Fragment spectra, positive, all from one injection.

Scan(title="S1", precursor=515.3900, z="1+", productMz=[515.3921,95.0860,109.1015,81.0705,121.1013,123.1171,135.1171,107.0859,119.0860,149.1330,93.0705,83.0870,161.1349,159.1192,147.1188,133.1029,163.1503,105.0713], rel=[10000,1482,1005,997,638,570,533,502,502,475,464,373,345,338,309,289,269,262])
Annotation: Small ions: 149.1330 C11H17+, 123.1171 C9H15+, 119.0860 C9H11+, 109.1015 C8H13+, 107.0859 C8H11+, 95.0860 C7H11+, 93.0705 C7H9+, 81.0705 C6H9+. Formula: undetermined. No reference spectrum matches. Eluted at 6.2 min.

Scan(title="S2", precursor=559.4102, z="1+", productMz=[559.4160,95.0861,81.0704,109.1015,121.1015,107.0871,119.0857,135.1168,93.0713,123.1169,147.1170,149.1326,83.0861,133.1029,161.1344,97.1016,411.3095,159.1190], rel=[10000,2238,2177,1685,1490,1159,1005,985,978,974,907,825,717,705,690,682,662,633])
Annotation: Small ions: 149.1326 C11H17+, 123.1169 C9H15+, 119.0857 C9H11+, 109.1015 C8H13+, 97.1016 C7H13+, 95.0861 C7H11+, 83.0861 C6H11+, 81.0704 C6H9+. Formula: undetermined. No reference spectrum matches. Eluted at 6.2 min.

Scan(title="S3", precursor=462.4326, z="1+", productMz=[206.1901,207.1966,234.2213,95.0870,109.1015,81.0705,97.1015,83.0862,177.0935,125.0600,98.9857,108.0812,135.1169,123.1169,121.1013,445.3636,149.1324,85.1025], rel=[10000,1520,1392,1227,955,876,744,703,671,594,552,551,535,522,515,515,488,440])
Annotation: Small ions: 123.1169 C9H15+, 109.1015 C8H13+, 108.0812 C7H10N+, 97.1015 C7H13+, 83.0862 C6H11+, 81.0705 C6H9+. Formula candidates: C30H56NO2+, score 0.17. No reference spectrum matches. Eluted at 6.3 min.

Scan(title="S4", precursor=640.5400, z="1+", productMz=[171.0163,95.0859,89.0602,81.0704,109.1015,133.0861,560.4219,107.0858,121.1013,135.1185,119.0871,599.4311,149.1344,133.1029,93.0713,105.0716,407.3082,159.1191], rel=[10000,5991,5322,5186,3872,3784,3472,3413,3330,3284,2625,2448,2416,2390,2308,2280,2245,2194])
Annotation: Small ions: 109.1015 C8H13+, 107.0858 C8H11+, 95.0859 C7H11+, 89.0602 C4H9O2+, 81.0704 C6H9+. Formula: undetermined. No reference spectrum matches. Eluted at 6.2 min.

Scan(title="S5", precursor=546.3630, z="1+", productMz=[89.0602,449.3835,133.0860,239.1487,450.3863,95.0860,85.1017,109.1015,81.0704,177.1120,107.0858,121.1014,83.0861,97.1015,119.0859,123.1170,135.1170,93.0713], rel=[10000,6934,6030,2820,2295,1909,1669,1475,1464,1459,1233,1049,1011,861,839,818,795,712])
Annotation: C25H56NO9S+; most likely C25H52O9S as [M+NH4]+. No structure assigned. Eluted at 6.1 min.
Fragment ions: 81.0704 C6H9+; 83.0861 C6H11+; 85.1017 C6H13+; 89.0602 C4H9O2+; 95.0860 C7H11+; 97.1015 C7H13+; 107.0858 C8H11+; 109.1015 C8H13+; 119.0859 C9H11+; 123.1170 C9H15+; 177.1120 C8H17O4+; 239.1487 C10H23O6+; 449.3835 C25H53O6+ loss of H3NO3S
Chance of each structure for C25H52O9S [M+NH4]+: 47% CCCCCCCCCCCCCCCOCCOCCOCCOCCOCCOS(=O)(=O)O; 53% not listed

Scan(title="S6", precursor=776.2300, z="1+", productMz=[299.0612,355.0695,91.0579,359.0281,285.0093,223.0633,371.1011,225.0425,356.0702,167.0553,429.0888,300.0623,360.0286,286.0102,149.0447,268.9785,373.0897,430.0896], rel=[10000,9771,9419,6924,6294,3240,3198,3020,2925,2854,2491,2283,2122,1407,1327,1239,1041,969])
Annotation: Likely siloxane background ion. Eluted at 6.3 min.

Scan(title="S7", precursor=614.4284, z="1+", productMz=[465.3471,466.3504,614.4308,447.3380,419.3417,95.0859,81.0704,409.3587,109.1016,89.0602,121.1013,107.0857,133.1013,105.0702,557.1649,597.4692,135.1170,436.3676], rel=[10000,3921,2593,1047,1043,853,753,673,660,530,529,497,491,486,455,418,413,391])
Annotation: Small ions: 109.1016 C8H13+, 95.0859 C7H11+, 89.0602 C4H9O2+, 81.0704 C6H9+. Formula: undetermined. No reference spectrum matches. Eluted at 6.3 min.

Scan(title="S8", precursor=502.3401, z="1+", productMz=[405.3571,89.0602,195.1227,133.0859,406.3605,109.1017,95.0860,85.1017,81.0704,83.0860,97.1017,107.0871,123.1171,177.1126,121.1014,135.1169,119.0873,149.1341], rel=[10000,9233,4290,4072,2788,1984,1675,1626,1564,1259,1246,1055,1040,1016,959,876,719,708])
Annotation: Tentatively CCCCCCCCCCCCCCCOCCOCCOCCOCCOS(=O)(=O)O or a related isomer (C23H48O8S, [M+NH4]+). Eluted at 6.1 min.
Fragment ions: 81.0704 C6H9+; 83.0860 C6H11+; 85.1017 C6H13+; 89.0602 C4H9O2+; 95.0860 C7H11+; 97.1017 C7H13+; 109.1017 C8H13+; 123.1171 C9H15+; 177.1126 C8H17O4+; 195.1227 C8H19O5+; 405.3571 C23H49O5+ loss of H3NO3S
Chance of each structure for C23H48O8S [M+NH4]+: 63% CCCCCCCCCCCCCCCOCCOCCOCCOCCOS(=O)(=O)O; 37% not listed

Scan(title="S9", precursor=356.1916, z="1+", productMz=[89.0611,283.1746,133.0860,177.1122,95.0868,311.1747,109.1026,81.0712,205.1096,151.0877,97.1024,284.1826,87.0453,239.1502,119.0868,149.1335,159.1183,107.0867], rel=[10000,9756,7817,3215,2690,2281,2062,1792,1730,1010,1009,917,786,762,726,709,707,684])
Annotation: Small ions: 149.1335 C11H17+, 119.0868 C9H11+, 107.0867 C8H11+, 97.1024 C7H13+, 95.0868 C7H11+, 87.0453 C4H7O2+. Formula: undetermined. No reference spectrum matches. Eluted at 6.2 min.

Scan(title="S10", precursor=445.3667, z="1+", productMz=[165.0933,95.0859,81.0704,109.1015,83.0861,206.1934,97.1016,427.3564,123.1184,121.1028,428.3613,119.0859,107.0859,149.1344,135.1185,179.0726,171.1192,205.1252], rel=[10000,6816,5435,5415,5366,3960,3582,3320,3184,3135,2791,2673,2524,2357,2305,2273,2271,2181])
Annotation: Tentative composition C29H49O3+. This ion alone may not settle the call. Much of the strong signal is not assigned to this ion. Eluted at 6.3 min.

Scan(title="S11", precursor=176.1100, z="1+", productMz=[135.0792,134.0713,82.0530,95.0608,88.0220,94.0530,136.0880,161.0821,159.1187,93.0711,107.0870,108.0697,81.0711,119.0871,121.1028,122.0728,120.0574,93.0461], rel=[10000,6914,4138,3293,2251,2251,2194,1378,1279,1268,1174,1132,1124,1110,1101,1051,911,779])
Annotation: Small ions: 93.0711 C7H9+, 81.0711 C6H9+. Formula: undetermined. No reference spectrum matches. Eluted at 6.3 min.

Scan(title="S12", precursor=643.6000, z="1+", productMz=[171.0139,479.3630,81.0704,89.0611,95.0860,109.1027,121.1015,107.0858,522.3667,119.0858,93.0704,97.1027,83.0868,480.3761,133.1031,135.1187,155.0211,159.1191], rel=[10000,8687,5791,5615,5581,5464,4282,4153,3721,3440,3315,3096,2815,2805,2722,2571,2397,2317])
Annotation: Small ions: 119.0858 C9H11+, 107.0858 C8H11+, 95.0860 C7H11+, 93.0704 C7H9+, 81.0704 C6H9+. Formula: undetermined. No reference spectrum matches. Eluted at 6.2 min.

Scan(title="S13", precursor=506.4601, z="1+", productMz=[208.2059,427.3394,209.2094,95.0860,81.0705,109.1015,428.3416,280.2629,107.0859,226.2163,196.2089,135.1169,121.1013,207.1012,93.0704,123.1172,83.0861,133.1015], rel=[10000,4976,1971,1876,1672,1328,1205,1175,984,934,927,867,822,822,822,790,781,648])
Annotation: Small ions: 123.1172 C9H15+, 109.1015 C8H13+, 107.0859 C8H11+, 95.0860 C7H11+, 93.0704 C7H9+, 83.0861 C6H11+, 81.0705 C6H9+. Formula: undetermined. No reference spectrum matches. Eluted at 6.2 min.

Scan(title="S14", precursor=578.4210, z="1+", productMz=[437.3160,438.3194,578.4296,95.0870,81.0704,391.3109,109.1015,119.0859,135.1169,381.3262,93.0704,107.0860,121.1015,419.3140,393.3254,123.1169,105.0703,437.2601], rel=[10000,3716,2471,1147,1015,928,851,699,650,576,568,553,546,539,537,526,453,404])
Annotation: Small ions: 123.1169 C9H15+, 119.0859 C9H11+, 109.1015 C8H13+, 107.0860 C8H11+, 93.0704 C7H9+, 81.0704 C6H9+. Formula: undetermined. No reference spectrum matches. Eluted at 6.3 min.

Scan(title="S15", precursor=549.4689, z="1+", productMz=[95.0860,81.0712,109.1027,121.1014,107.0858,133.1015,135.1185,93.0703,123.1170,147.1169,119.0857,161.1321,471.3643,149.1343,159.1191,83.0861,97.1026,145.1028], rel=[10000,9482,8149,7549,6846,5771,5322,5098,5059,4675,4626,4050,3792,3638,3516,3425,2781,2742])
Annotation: Small ions: 161.1321 C12H17+, 123.1170 C9H15+, 119.0857 C9H11+, 107.0858 C8H11+, 95.0860 C7H11+, 93.0703 C7H9+, 83.0861 C6H11+. Formula: undetermined. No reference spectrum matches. Eluted at 6.3 min.

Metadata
Species named by the depositors: Homo sapiens
Instrument: Q Exactive
Preparation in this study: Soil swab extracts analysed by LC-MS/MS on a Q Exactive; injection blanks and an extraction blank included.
Study design: Soil collected beneath the left hip of two human corpses in a forensic decomposition study was sampled at multiple time points after placement. The design follows soil metabolite changes over days of decomposition, including before and after rupture.
Time: 10 days since placement
Material: soil beneath corpse left hip
Treatment: corpse decomposition
Setting: pine forest
Health: post rupture
Title: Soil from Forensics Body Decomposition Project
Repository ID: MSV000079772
